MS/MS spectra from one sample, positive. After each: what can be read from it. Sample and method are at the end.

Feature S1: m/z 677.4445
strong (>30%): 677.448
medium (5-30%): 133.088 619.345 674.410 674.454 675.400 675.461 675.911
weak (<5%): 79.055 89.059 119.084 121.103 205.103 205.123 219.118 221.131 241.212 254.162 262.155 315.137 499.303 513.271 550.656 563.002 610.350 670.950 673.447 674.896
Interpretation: Small ions: 89.059 C4H9O2+, 79.055 C6H7+. Formula: undetermined. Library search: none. It comes off at 6.5 min.

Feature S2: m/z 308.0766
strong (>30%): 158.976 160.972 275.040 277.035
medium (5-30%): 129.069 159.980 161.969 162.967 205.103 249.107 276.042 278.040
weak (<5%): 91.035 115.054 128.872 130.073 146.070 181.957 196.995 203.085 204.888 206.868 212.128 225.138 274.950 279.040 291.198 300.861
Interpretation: Neutral losses: CH5N to 277.035. Formula: undetermined. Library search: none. It comes off at 4.6 min.

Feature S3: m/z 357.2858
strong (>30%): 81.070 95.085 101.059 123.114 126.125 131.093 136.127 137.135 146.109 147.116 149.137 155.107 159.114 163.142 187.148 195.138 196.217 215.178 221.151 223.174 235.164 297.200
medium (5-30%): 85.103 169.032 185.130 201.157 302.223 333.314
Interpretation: Small ions: 155.107 C9H15O2+, 147.116 C11H15+, 95.085 C7H11+, 81.070 C6H9+. Formula: undetermined. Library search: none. It comes off at 7.4 min.

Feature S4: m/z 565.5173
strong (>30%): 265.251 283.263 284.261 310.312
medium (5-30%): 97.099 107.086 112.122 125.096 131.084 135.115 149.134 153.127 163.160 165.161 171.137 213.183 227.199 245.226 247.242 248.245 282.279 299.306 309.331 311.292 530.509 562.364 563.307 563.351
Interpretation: Composition C36H69O4+; not identified further. It comes off at 8.7 min.

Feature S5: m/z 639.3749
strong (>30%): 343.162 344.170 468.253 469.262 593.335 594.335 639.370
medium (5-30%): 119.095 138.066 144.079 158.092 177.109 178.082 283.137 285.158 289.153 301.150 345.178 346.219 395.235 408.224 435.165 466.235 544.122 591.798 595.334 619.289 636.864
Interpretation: Ion C35H51N4O7+, likely [M+H]+ of C35H50N4O7; structure open. A better scan would help confirm this. It comes off at 3.9 min.
Peaks:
138.066 = C6H8N3O+
158.092 = C6H12N3O2+
178.082 = C5H12N3O4+
285.158 = C17H21N2O2+
289.153 = C16H21N2O3+
301.150 = C12H21N4O5+
344.170 = C16H26NO7+
466.235 = C26H32N3O5+
593.335 = C33H45N4O6+ loss of C2H6O
595.334 = C34H47N2O7+ loss of CH4N2
639.370 = precursor

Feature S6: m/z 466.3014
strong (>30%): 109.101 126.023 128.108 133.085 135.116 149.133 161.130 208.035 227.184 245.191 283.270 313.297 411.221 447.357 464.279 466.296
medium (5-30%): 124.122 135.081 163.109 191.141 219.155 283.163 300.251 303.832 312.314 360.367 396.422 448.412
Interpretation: Ion formula probably C26H44NO4S+. A better scan would help confirm this. It comes off at 8.1 min.

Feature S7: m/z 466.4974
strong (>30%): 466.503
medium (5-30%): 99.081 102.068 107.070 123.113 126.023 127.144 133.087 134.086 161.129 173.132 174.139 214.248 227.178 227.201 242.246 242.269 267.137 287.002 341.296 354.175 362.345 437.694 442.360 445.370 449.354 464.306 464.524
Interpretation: Small ions: 173.132 C13H17+, 107.070 C4H11O3+, 99.081 C6H11O+. Formula: undetermined. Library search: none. It comes off at 8.2 min.

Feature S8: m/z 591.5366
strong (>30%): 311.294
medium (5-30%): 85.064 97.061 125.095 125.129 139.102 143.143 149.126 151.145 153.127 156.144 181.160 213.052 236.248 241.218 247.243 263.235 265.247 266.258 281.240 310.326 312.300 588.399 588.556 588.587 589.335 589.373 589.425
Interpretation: Ion formula probably C38H71O4+. It comes off at 10.2 min.

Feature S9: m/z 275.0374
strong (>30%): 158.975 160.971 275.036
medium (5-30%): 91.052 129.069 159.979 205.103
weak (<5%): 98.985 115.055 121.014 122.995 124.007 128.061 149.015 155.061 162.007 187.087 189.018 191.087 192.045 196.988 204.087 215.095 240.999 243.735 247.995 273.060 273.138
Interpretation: Likely inorganic or metal-containing ion. A better scan would help confirm this. It comes off at 4.6 min.

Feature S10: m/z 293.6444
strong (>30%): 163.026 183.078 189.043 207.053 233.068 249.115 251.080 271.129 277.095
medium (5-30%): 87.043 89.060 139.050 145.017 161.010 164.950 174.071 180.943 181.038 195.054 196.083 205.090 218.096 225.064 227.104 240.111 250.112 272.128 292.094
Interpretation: Small ions: 89.060 C4H9O2+, 87.043 C4H7O2+. Formula: undetermined. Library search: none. It comes off at 2.9 min.

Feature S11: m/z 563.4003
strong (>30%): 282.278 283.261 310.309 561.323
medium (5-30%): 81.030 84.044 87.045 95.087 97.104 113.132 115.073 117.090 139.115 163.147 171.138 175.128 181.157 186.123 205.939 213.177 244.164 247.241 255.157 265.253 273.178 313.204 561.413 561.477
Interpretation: Small ions: 171.138 C10H19O2+, 163.147 C12H19+, 113.132 C8H17+, 87.045 C4H7O2+, 84.044 C4H6NO+. Formula: undetermined. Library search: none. It comes off at 8.8 min.

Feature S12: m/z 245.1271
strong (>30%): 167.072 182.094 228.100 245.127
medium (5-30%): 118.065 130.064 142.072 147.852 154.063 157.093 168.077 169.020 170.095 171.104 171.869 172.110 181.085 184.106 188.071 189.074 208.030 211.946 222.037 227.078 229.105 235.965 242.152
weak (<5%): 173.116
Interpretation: Ion formula probably C14H17N2O2+. A better scan would help confirm this. It comes off at 2.5 min.
Peaks:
118.065 = C8H8N+
130.064 = C9H8N+
167.072 = C12H9N+•
188.071 = C11H10NO2+ loss of C3H7N
228.100 = C14H14NO2+ loss of NH3
245.127 = precursor

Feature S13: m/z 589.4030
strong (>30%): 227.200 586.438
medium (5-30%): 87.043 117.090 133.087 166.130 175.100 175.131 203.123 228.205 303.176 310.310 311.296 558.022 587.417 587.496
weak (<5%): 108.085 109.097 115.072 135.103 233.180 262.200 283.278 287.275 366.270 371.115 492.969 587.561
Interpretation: Ion formula probably C40H54NaO2+. This ion alone may not settle the call. It comes off at 8.5 min.
Peaks:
87.043 = C4H7O2+
117.090 = C6H13O2+
227.200 = C14H27O2+
303.176 = C22H23O+

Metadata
Organism or sample type: Homo sapiens
Mass spectrometer: maXis impact HD
Study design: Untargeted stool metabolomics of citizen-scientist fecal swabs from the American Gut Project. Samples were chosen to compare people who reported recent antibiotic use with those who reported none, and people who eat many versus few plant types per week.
Extract: 90% ethanol-water
Material: stool (fecal swab)
Method: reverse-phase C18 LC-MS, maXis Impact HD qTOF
Title: American Gut Phase 1 - Metabolomics
